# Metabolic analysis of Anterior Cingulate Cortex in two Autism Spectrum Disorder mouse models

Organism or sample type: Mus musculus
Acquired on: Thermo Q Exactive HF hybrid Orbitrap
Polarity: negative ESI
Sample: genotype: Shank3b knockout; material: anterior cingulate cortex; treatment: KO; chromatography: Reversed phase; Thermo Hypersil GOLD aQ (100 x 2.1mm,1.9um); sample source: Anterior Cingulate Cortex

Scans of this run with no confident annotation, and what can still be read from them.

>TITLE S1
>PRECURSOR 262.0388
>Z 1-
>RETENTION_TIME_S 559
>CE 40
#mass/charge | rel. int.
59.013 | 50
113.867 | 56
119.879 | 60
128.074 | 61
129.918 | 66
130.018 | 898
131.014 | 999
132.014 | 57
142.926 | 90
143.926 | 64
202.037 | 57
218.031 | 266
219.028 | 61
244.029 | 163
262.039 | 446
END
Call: Reads as metal adduct ion.

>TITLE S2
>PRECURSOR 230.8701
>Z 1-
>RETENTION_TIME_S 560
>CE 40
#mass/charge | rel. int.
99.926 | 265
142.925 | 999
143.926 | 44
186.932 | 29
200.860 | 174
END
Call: Reads as inorganic or metal-containing ion.

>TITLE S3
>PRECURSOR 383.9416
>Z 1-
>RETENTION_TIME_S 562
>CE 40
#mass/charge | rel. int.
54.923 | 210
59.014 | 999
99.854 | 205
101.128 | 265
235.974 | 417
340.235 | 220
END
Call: Reads as inorganic or metal-containing ion. A better scan would help confirm this.

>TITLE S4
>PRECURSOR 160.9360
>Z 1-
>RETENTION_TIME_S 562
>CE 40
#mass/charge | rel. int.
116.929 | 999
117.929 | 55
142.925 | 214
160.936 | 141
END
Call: Reads as inorganic or metal-containing ion.

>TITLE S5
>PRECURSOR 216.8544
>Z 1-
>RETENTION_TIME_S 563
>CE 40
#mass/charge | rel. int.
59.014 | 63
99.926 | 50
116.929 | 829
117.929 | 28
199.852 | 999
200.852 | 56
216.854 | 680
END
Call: Reads as inorganic or metal-containing ion.

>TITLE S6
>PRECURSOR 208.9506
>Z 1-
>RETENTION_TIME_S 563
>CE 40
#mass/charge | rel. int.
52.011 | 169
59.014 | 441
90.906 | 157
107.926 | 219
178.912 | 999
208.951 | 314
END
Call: Reads as inorganic or metal-containing ion. A better scan would help confirm this.

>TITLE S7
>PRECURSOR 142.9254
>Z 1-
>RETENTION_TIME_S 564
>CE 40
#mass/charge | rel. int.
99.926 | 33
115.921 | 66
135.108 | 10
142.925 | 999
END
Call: Best ion formula, uncertain: C3BrN2-. A better scan would help confirm this.

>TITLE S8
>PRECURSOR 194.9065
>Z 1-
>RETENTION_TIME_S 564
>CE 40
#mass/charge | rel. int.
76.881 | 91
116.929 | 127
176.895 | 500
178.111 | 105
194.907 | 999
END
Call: Reads as inorganic or metal-containing ion.

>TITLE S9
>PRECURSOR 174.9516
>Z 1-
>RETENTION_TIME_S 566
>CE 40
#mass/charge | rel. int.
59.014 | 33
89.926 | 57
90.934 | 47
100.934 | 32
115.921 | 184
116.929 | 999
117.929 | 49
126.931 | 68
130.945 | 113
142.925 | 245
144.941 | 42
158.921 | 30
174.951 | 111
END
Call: Reads as inorganic or metal-containing ion.

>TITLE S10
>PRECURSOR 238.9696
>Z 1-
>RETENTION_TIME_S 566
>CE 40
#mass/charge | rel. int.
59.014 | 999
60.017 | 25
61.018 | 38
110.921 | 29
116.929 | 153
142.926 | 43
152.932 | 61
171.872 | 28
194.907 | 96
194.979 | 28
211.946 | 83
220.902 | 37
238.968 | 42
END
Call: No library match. Candidate ion formulas, none certain: C6H7O6S2- (49% of fragment height). If right, neutral C6H8O6S2, [M-H]-. Assuming C6H7O6S2-: peaks explained: 152.932 C2HO4S2-, 59.014 C2H3O2-.

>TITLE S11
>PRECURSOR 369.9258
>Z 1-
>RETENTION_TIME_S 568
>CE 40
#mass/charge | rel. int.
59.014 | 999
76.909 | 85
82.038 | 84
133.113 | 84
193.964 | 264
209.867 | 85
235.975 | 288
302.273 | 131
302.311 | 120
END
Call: Reads as inorganic or metal-containing ion.

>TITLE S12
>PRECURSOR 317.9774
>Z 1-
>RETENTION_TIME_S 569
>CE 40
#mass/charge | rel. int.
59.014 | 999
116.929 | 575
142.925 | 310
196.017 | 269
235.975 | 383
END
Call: Probably not a sample metabolite as such: salt cluster ion, C6H11NO8PNaK-. A better scan would help confirm this.

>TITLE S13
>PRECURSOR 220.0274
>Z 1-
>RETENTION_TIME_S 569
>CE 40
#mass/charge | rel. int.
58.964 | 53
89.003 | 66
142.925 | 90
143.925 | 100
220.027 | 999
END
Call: Reads as inorganic or metal-containing ion. A better scan would help confirm this.

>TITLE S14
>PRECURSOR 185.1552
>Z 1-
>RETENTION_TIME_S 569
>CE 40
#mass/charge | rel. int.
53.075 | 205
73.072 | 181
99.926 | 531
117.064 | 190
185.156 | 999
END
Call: The ion is C11H21O2-.

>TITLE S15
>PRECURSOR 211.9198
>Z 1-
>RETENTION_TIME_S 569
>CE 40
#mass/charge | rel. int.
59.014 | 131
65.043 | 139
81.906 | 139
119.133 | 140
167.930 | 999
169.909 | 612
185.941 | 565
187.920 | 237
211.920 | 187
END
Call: Reads as inorganic or metal-containing ion.

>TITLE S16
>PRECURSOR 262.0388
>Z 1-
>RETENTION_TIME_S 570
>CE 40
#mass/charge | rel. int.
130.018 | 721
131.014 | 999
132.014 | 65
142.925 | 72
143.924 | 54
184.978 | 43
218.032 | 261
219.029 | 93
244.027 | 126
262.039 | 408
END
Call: Reads as metal adduct ion.

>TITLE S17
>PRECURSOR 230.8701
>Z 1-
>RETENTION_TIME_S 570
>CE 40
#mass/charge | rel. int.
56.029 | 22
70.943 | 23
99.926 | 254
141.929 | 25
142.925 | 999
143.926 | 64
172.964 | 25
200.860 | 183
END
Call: Reads as inorganic or metal-containing ion.

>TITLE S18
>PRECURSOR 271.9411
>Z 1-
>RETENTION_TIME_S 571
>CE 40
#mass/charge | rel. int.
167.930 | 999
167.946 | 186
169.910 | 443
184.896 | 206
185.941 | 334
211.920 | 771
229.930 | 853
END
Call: Reads as inorganic or metal-containing ion.

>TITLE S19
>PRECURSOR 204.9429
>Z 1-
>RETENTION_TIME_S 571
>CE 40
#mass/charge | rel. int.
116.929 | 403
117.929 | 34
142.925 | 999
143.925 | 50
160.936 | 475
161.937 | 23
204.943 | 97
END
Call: Reads as inorganic or metal-containing ion.

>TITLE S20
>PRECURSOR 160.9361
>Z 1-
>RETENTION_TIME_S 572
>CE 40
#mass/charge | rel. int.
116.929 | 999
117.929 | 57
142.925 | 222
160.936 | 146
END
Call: Reads as inorganic or metal-containing ion.

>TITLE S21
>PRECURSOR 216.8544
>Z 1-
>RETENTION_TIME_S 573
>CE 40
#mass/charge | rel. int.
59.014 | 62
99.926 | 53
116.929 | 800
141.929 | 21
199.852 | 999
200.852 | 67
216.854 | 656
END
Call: Reads as inorganic or metal-containing ion.

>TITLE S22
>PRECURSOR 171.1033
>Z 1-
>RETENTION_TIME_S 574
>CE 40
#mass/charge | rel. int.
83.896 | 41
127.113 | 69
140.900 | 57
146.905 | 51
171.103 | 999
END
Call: The ion is C9H15O3-.

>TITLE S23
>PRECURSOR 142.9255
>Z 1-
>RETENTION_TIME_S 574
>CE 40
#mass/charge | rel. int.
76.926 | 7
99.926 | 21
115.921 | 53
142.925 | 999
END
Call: Best ion formula, uncertain: C3BrN2-. A better scan would help confirm this.

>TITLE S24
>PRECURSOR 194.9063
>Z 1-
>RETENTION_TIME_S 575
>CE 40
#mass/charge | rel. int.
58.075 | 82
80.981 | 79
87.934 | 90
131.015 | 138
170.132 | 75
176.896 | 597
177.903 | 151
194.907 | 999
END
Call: Reads as inorganic or metal-containing ion.

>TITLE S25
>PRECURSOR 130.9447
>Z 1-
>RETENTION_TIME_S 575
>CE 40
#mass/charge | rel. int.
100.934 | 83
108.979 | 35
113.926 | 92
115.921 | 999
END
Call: Reads as inorganic or metal-containing ion.
